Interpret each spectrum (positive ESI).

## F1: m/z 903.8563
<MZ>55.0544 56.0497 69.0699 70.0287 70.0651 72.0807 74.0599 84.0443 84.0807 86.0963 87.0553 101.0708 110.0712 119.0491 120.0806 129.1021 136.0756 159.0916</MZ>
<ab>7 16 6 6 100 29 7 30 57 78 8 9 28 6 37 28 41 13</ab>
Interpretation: Small ions: 159.0916 C10H11N2+, 136.0756 C8H10NO+, 129.1021 C6H13N2O+, 120.0806 C8H10N+, 110.0712 C5H8N3+, 101.0708 C4H9N2O+, 87.0553 C3H7N2O+, 86.0963 C5H12N+, 84.0807 C5H10N+, 84.0443 C4H6NO+, 74.0599 C3H8NO+, 72.0807 C4H10N+, 70.0651 C4H8N+, 70.0287 C3H4NO+, 69.0699 C5H9+, 56.0497 C3H6N+, 55.0544 C4H7+. Formula: undetermined. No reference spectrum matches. Eluted at 5.1 min.

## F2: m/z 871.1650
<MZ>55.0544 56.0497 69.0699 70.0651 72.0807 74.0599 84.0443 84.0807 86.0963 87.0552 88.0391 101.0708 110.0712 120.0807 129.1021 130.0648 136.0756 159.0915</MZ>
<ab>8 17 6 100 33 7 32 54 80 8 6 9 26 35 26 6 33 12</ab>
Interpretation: Small ions: 159.0915 C10H11N2+, 136.0756 C8H10NO+, 130.0648 C9H8N+, 129.1021 C6H13N2O+, 120.0807 C8H10N+, 110.0712 C5H8N3+, 101.0708 C4H9N2O+, 88.0391 C3H6NO2+, 87.0552 C3H7N2O+, 86.0963 C5H12N+, 84.0807 C5H10N+, 84.0443 C4H6NO+, 74.0599 C3H8NO+, 72.0807 C4H10N+, 70.0651 C4H8N+, 69.0699 C5H9+, 56.0497 C3H6N+, 55.0544 C4H7+. Formula: undetermined. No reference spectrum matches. Eluted at 5.1 min.

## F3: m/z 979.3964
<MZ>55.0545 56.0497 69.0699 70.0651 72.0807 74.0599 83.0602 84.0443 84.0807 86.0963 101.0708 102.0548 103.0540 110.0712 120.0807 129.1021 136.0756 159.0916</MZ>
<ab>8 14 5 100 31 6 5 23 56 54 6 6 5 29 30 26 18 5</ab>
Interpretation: Small ions: 159.0916 C10H11N2+, 136.0756 C8H10NO+, 129.1021 C6H13N2O+, 120.0807 C8H10N+, 110.0712 C5H8N3+, 102.0548 C4H8NO2+, 101.0708 C4H9N2O+, 86.0963 C5H12N+, 84.0807 C5H10N+, 84.0443 C4H6NO+, 74.0599 C3H8NO+, 72.0807 C4H10N+, 70.0651 C4H8N+, 69.0699 C5H9+, 56.0497 C3H6N+, 55.0545 C4H7+. Formula: undetermined. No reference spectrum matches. Eluted at 5.2 min.

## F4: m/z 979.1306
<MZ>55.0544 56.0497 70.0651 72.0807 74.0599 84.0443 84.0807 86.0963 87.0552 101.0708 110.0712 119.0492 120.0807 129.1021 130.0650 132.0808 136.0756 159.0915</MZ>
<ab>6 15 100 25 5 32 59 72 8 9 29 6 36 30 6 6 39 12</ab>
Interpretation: Small ions: 159.0915 C10H11N2+, 136.0756 C8H10NO+, 132.0808 C9H10N+, 130.0650 C9H8N+, 129.1021 C6H13N2O+, 120.0807 C8H10N+, 110.0712 C5H8N3+, 101.0708 C4H9N2O+, 87.0552 C3H7N2O+, 86.0963 C5H12N+, 84.0807 C5H10N+, 84.0443 C4H6NO+, 74.0599 C3H8NO+, 72.0807 C4H10N+, 70.0651 C4H8N+, 56.0497 C3H6N+, 55.0544 C4H7+. Formula: undetermined. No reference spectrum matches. Eluted at 5.1 min.

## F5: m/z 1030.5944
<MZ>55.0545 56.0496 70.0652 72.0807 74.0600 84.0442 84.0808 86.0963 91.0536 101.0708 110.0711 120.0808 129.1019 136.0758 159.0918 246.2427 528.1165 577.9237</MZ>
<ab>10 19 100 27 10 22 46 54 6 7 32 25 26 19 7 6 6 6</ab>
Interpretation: Small ions: 159.0918 C10H11N2+, 136.0758 C8H10NO+, 129.1019 C6H13N2O+, 120.0808 C8H10N+, 110.0711 C5H8N3+, 101.0708 C4H9N2O+, 91.0536 C7H7+, 86.0963 C5H12N+, 84.0808 C5H10N+, 84.0442 C4H6NO+, 74.0600 C3H8NO+, 72.0807 C4H10N+, 70.0652 C4H8N+, 56.0496 C3H6N+, 55.0545 C4H7+. Formula: undetermined. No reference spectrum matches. Eluted at 5.1 min.

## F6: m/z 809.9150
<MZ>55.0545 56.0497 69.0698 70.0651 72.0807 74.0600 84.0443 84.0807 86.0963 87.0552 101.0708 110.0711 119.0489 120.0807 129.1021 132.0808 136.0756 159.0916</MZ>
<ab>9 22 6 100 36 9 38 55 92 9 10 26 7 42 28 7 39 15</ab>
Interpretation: Small ions: 159.0916 C10H11N2+, 136.0756 C8H10NO+, 132.0808 C9H10N+, 129.1021 C6H13N2O+, 120.0807 C8H10N+, 110.0711 C5H8N3+, 101.0708 C4H9N2O+, 87.0552 C3H7N2O+, 86.0963 C5H12N+, 84.0807 C5H10N+, 84.0443 C4H6NO+, 74.0600 C3H8NO+, 72.0807 C4H10N+, 70.0651 C4H8N+, 69.0698 C5H9+, 56.0497 C3H6N+, 55.0545 C4H7+. Formula: undetermined. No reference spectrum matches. Eluted at 5.1 min.

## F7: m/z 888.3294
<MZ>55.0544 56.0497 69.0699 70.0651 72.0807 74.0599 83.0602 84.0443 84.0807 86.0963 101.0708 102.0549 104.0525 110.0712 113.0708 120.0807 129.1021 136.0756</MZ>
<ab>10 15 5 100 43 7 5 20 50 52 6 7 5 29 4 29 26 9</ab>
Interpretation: Small ions: 136.0756 C8H10NO+, 129.1021 C6H13N2O+, 120.0807 C8H10N+, 110.0712 C5H8N3+, 102.0549 C4H8NO2+, 101.0708 C4H9N2O+, 86.0963 C5H12N+, 84.0807 C5H10N+, 84.0443 C4H6NO+, 74.0599 C3H8NO+, 72.0807 C4H10N+, 70.0651 C4H8N+, 69.0699 C5H9+, 56.0497 C3H6N+, 55.0544 C4H7+. Formula: undetermined. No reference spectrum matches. Eluted at 5.1 min.

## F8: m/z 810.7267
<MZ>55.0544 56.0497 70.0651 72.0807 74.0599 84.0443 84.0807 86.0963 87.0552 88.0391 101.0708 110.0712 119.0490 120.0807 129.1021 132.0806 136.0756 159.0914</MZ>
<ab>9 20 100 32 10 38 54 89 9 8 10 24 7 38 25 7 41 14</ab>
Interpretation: Small ions: 159.0914 C10H11N2+, 136.0756 C8H10NO+, 132.0806 C9H10N+, 129.1021 C6H13N2O+, 120.0807 C8H10N+, 110.0712 C5H8N3+, 101.0708 C4H9N2O+, 88.0391 C3H6NO2+, 87.0552 C3H7N2O+, 86.0963 C5H12N+, 84.0807 C5H10N+, 84.0443 C4H6NO+, 74.0599 C3H8NO+, 72.0807 C4H10N+, 70.0651 C4H8N+, 56.0497 C3H6N+, 55.0544 C4H7+. Formula: undetermined. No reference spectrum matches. Eluted at 5.1 min.

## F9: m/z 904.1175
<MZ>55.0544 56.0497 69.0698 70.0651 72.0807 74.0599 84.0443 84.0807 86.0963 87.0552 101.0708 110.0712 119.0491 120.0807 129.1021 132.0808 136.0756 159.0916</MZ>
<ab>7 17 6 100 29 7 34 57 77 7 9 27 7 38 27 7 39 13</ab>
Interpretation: Small ions: 159.0916 C10H11N2+, 136.0756 C8H10NO+, 132.0808 C9H10N+, 129.1021 C6H13N2O+, 120.0807 C8H10N+, 110.0712 C5H8N3+, 101.0708 C4H9N2O+, 87.0552 C3H7N2O+, 86.0963 C5H12N+, 84.0807 C5H10N+, 84.0443 C4H6NO+, 74.0599 C3H8NO+, 72.0807 C4H10N+, 70.0651 C4H8N+, 69.0698 C5H9+, 56.0497 C3H6N+, 55.0544 C4H7+. Formula: undetermined. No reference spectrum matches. Eluted at 5.1 min.

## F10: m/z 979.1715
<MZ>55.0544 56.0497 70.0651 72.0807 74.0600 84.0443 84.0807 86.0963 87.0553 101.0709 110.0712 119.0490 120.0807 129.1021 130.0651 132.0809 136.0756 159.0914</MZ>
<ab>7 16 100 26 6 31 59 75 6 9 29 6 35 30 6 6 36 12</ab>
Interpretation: Small ions: 159.0914 C10H11N2+, 136.0756 C8H10NO+, 132.0809 C9H10N+, 130.0651 C9H8N+, 129.1021 C6H13N2O+, 120.0807 C8H10N+, 110.0712 C5H8N3+, 101.0709 C4H9N2O+, 87.0553 C3H7N2O+, 86.0963 C5H12N+, 84.0807 C5H10N+, 84.0443 C4H6NO+, 74.0600 C3H8NO+, 72.0807 C4H10N+, 70.0651 C4H8N+, 56.0497 C3H6N+, 55.0544 C4H7+. Formula: undetermined. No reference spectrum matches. Eluted at 5.1 min.

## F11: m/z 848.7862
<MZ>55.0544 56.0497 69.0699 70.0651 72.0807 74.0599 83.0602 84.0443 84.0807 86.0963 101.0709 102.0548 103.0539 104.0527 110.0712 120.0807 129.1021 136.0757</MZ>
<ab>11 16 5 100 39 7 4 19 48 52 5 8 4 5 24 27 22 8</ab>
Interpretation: Small ions: 136.0757 C8H10NO+, 129.1021 C6H13N2O+, 120.0807 C8H10N+, 110.0712 C5H8N3+, 102.0548 C4H8NO2+, 101.0709 C4H9N2O+, 86.0963 C5H12N+, 84.0807 C5H10N+, 84.0443 C4H6NO+, 74.0599 C3H8NO+, 72.0807 C4H10N+, 70.0651 C4H8N+, 69.0699 C5H9+, 56.0497 C3H6N+, 55.0544 C4H7+. Formula: undetermined. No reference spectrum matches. Eluted at 5.2 min.

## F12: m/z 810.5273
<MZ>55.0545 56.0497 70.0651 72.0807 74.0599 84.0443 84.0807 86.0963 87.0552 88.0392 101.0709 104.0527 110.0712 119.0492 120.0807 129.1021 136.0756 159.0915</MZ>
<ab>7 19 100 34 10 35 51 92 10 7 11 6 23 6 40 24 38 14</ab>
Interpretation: Small ions: 159.0915 C10H11N2+, 136.0756 C8H10NO+, 129.1021 C6H13N2O+, 120.0807 C8H10N+, 110.0712 C5H8N3+, 101.0709 C4H9N2O+, 88.0392 C3H6NO2+, 87.0552 C3H7N2O+, 86.0963 C5H12N+, 84.0807 C5H10N+, 84.0443 C4H6NO+, 74.0599 C3H8NO+, 72.0807 C4H10N+, 70.0651 C4H8N+, 56.0497 C3H6N+, 55.0545 C4H7+. Formula: undetermined. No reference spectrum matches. Eluted at 5.1 min.

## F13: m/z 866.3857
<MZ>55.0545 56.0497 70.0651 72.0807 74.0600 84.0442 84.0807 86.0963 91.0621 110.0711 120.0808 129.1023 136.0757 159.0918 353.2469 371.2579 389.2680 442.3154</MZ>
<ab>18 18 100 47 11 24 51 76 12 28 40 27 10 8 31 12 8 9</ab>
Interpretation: Small ions: 159.0918 C10H11N2+, 136.0757 C8H10NO+, 129.1023 C6H13N2O+, 120.0808 C8H10N+, 110.0711 C5H8N3+, 86.0963 C5H12N+, 84.0807 C5H10N+, 84.0442 C4H6NO+, 74.0600 C3H8NO+, 72.0807 C4H10N+, 70.0651 C4H8N+, 56.0497 C3H6N+, 55.0545 C4H7+. Formula: undetermined. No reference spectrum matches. Eluted at 5.1 min.

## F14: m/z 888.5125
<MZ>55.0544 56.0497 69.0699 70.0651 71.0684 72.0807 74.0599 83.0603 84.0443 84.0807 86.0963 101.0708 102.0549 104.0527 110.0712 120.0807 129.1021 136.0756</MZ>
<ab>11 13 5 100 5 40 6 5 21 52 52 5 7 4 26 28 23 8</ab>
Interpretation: Small ions: 136.0756 C8H10NO+, 129.1021 C6H13N2O+, 120.0807 C8H10N+, 110.0712 C5H8N3+, 102.0549 C4H8NO2+, 86.0963 C5H12N+, 84.0807 C5H10N+, 84.0443 C4H6NO+, 74.0599 C3H8NO+, 72.0807 C4H10N+, 70.0651 C4H8N+, 69.0699 C5H9+, 56.0497 C3H6N+, 55.0544 C4H7+. Formula: undetermined. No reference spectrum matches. Eluted at 5.2 min.

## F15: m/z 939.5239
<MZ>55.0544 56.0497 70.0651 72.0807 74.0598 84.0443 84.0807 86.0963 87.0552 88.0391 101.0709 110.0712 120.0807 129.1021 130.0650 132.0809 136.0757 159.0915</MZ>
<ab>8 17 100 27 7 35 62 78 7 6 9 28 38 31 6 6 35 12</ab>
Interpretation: Small ions: 159.0915 C10H11N2+, 136.0757 C8H10NO+, 132.0809 C9H10N+, 130.0650 C9H8N+, 129.1021 C6H13N2O+, 120.0807 C8H10N+, 110.0712 C5H8N3+, 101.0709 C4H9N2O+, 88.0391 C3H6NO2+, 87.0552 C3H7N2O+, 86.0963 C5H12N+, 84.0807 C5H10N+, 84.0443 C4H6NO+, 74.0598 C3H8NO+, 72.0807 C4H10N+, 70.0651 C4H8N+, 56.0497 C3H6N+, 55.0544 C4H7+. Formula: undetermined. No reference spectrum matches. Eluted at 5.1 min.

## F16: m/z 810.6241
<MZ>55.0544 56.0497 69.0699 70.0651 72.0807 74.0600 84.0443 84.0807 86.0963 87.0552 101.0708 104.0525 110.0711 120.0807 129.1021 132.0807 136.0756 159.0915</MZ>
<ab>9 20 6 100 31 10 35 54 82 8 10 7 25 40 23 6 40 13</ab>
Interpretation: Small ions: 159.0915 C10H11N2+, 136.0756 C8H10NO+, 132.0807 C9H10N+, 129.1021 C6H13N2O+, 120.0807 C8H10N+, 110.0711 C5H8N3+, 101.0708 C4H9N2O+, 87.0552 C3H7N2O+, 86.0963 C5H12N+, 84.0807 C5H10N+, 84.0443 C4H6NO+, 74.0600 C3H8NO+, 72.0807 C4H10N+, 70.0651 C4H8N+, 69.0699 C5H9+, 56.0497 C3H6N+, 55.0544 C4H7+. Formula: undetermined. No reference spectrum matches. Eluted at 5.2 min.

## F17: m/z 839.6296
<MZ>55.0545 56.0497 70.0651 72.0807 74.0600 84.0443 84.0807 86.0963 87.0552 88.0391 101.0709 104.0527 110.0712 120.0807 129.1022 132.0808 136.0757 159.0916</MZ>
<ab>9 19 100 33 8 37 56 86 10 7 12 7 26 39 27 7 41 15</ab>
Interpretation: Small ions: 159.0916 C10H11N2+, 136.0757 C8H10NO+, 132.0808 C9H10N+, 129.1022 C6H13N2O+, 120.0807 C8H10N+, 110.0712 C5H8N3+, 101.0709 C4H9N2O+, 88.0391 C3H6NO2+, 87.0552 C3H7N2O+, 86.0963 C5H12N+, 84.0807 C5H10N+, 84.0443 C4H6NO+, 74.0600 C3H8NO+, 72.0807 C4H10N+, 70.0651 C4H8N+, 56.0497 C3H6N+, 55.0545 C4H7+. Formula: undetermined. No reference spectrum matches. Eluted at 5.1 min.

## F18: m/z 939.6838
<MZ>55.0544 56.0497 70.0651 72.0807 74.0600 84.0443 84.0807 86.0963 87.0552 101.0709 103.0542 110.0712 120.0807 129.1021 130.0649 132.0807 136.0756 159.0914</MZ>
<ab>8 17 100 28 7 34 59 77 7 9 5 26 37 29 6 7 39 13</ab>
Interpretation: Small ions: 159.0914 C10H11N2+, 136.0756 C8H10NO+, 132.0807 C9H10N+, 130.0649 C9H8N+, 129.1021 C6H13N2O+, 120.0807 C8H10N+, 110.0712 C5H8N3+, 103.0542 C8H7+, 101.0709 C4H9N2O+, 87.0552 C3H7N2O+, 86.0963 C5H12N+, 84.0807 C5H10N+, 84.0443 C4H6NO+, 74.0600 C3H8NO+, 72.0807 C4H10N+, 70.0651 C4H8N+, 56.0497 C3H6N+, 55.0544 C4H7+. Formula: undetermined. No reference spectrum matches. Eluted at 5.1 min.

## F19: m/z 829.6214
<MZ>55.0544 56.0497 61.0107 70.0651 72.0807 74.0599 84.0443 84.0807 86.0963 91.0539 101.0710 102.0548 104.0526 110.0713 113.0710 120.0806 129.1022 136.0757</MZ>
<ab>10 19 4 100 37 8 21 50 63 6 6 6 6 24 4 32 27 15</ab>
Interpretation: Small ions: 136.0757 C8H10NO+, 129.1022 C6H13N2O+, 120.0806 C8H10N+, 110.0713 C5H8N3+, 102.0548 C4H8NO2+, 101.0710 C4H9N2O+, 91.0539 C7H7+, 86.0963 C5H12N+, 84.0807 C5H10N+, 84.0443 C4H6NO+, 74.0599 C3H8NO+, 72.0807 C4H10N+, 70.0651 C4H8N+, 56.0497 C3H6N+, 55.0544 C4H7+. Formula: undetermined. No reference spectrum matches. Eluted at 5.1 min.

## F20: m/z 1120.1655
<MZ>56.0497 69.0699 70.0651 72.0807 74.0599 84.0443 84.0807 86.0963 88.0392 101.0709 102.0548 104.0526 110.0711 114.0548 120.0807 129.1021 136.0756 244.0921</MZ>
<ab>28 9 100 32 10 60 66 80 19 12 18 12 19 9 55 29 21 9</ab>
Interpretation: Small ions: 136.0756 C8H10NO+, 129.1021 C6H13N2O+, 120.0807 C8H10N+, 114.0548 C5H8NO2+, 110.0711 C5H8N3+, 102.0548 C4H8NO2+, 101.0709 C4H9N2O+, 88.0392 C3H6NO2+, 86.0963 C5H12N+, 84.0807 C5H10N+, 84.0443 C4H6NO+, 74.0599 C3H8NO+, 72.0807 C4H10N+, 70.0651 C4H8N+, 69.0699 C5H9+, 56.0497 C3H6N+. Formula: undetermined. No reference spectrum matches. Eluted at 5.1 min.

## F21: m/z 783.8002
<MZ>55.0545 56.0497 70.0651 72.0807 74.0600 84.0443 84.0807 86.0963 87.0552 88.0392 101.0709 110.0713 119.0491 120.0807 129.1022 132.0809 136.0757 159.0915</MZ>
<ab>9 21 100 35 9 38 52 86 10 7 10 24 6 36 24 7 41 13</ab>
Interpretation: Small ions: 159.0915 C10H11N2+, 136.0757 C8H10NO+, 132.0809 C9H10N+, 129.1022 C6H13N2O+, 120.0807 C8H10N+, 110.0713 C5H8N3+, 101.0709 C4H9N2O+, 88.0392 C3H6NO2+, 87.0552 C3H7N2O+, 86.0963 C5H12N+, 84.0807 C5H10N+, 84.0443 C4H6NO+, 74.0600 C3H8NO+, 72.0807 C4H10N+, 70.0651 C4H8N+, 56.0497 C3H6N+, 55.0545 C4H7+. Formula: undetermined. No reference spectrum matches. Eluted at 5.1 min.

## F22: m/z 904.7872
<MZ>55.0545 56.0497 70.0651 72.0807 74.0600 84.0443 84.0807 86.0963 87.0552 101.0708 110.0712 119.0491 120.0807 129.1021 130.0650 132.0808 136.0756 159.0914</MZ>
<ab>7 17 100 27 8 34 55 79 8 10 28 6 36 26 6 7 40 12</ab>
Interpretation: Small ions: 159.0914 C10H11N2+, 136.0756 C8H10NO+, 132.0808 C9H10N+, 130.0650 C9H8N+, 129.1021 C6H13N2O+, 120.0807 C8H10N+, 110.0712 C5H8N3+, 101.0708 C4H9N2O+, 87.0552 C3H7N2O+, 86.0963 C5H12N+, 84.0807 C5H10N+, 84.0443 C4H6NO+, 74.0600 C3H8NO+, 72.0807 C4H10N+, 70.0651 C4H8N+, 56.0497 C3H6N+, 55.0545 C4H7+. Formula: undetermined. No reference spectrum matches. Eluted at 5.1 min.

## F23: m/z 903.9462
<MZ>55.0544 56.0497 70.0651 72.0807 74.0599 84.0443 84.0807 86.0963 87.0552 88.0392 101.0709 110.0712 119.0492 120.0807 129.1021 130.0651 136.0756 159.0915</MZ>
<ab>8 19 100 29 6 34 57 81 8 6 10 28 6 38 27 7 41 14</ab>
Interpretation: Small ions: 159.0915 C10H11N2+, 136.0756 C8H10NO+, 130.0651 C9H8N+, 129.1021 C6H13N2O+, 120.0807 C8H10N+, 110.0712 C5H8N3+, 101.0709 C4H9N2O+, 88.0392 C3H6NO2+, 87.0552 C3H7N2O+, 86.0963 C5H12N+, 84.0807 C5H10N+, 84.0443 C4H6NO+, 74.0599 C3H8NO+, 72.0807 C4H10N+, 70.0651 C4H8N+, 56.0497 C3H6N+, 55.0544 C4H7+. Formula: undetermined. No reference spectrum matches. Eluted at 5.1 min.

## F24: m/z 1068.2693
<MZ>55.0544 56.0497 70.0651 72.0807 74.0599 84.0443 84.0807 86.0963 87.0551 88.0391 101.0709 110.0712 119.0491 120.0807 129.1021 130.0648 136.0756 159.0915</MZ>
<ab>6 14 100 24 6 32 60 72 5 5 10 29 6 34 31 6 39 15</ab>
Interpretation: Small ions: 159.0915 C10H11N2+, 136.0756 C8H10NO+, 130.0648 C9H8N+, 129.1021 C6H13N2O+, 120.0807 C8H10N+, 110.0712 C5H8N3+, 101.0709 C4H9N2O+, 88.0391 C3H6NO2+, 87.0551 C3H7N2O+, 86.0963 C5H12N+, 84.0807 C5H10N+, 84.0443 C4H6NO+, 74.0599 C3H8NO+, 72.0807 C4H10N+, 70.0651 C4H8N+, 56.0497 C3H6N+, 55.0544 C4H7+. Formula: undetermined. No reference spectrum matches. Eluted at 5.1 min.

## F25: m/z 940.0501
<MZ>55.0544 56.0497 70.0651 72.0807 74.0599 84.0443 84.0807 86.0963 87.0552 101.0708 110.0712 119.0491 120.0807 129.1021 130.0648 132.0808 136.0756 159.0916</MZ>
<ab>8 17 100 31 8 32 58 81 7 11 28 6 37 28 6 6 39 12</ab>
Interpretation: Small ions: 159.0916 C10H11N2+, 136.0756 C8H10NO+, 132.0808 C9H10N+, 130.0648 C9H8N+, 129.1021 C6H13N2O+, 120.0807 C8H10N+, 110.0712 C5H8N3+, 101.0708 C4H9N2O+, 87.0552 C3H7N2O+, 86.0963 C5H12N+, 84.0807 C5H10N+, 84.0443 C4H6NO+, 74.0599 C3H8NO+, 72.0807 C4H10N+, 70.0651 C4H8N+, 56.0497 C3H6N+, 55.0544 C4H7+. Formula: undetermined. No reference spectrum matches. Eluted at 5.1 min.

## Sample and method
Organism: Mus musculus
MS platform: Q Exactive
This injection: genotype: Baat knockout; material: liver; extract: 70% methanol
Data set: BAAT knockout mouse metabolome
Keywords: Mouse, bile acid, BAAT
